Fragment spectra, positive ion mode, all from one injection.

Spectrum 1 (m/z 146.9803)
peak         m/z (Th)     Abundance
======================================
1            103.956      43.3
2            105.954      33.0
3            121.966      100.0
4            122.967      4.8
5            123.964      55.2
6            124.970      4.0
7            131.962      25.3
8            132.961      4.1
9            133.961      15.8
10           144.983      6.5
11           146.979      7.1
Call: Likely inorganic or metal-containing ion. Confidence 0.80. Eluted at 766 s.

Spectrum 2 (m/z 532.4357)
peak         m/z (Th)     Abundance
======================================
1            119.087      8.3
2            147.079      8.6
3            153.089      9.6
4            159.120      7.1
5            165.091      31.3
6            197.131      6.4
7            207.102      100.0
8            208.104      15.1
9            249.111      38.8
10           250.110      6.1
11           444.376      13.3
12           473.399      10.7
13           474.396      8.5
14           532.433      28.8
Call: Best ion formula, uncertain: C33H58NO4+. Confidence 0.54. Eluted at 777 s.
Annotated peaks: 147.079 = C10H11O+; 165.091 = C10H13O2+; 207.102 = C12H15O3+; 249.111 = C14H17O4+; 444.376 = C33H48+•; 473.399 = C31H53O3+ (loss of C2H5NO); 474.396 = C30H52NO3+ (loss of C3H6O); 532.433 = C33H58NO4+ (precursor)

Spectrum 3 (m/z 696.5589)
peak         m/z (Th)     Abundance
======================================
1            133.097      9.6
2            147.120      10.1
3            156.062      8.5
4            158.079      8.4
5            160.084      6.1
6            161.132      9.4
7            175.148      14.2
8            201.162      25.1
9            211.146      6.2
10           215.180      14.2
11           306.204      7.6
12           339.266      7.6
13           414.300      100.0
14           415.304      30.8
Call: Best ion formula, uncertain: C44H74NO5+. A better scan would help confirm this. Confidence 0.86. Eluted at 780 s.
Annotated peaks: 161.132 = C12H17+; 175.148 = C13H19+; 215.180 = C16H23+; 339.266 = C24H35O+; 414.300 = C26H40NO3+

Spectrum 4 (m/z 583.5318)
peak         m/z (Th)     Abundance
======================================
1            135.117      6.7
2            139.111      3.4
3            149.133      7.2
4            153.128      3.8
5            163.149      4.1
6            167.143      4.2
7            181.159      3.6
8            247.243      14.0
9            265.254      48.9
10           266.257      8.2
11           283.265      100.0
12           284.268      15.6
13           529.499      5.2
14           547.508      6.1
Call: Likely formula C36H70O5 ([M+H]+, ion C36H71O5+). Eluted at 784 s.

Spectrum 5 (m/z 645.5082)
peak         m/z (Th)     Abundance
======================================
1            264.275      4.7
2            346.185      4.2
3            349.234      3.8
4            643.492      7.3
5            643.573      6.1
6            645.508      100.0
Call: Best ion formula, uncertain: C40H69O6+. Eluted at 784 s.

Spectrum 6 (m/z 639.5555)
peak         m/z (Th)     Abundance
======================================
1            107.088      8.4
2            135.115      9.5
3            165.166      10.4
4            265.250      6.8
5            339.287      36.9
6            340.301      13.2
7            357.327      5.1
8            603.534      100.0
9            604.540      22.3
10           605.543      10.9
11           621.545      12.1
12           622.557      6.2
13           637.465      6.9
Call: Best ion formula, uncertain: C39H75O6+. Eluted at 810 s.
Annotated peaks: 339.287 = C21H39O3+; 603.534 = C39H71O4+ (loss of 2 H2O); 621.545 = C39H73O5+ (loss of H2O)

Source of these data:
Organism: Homo sapiens
Acquired on: maXis
Study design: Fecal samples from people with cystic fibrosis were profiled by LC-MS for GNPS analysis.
Clinical group: cystic fibrosis
Material: feces
Title: CF Fecal study
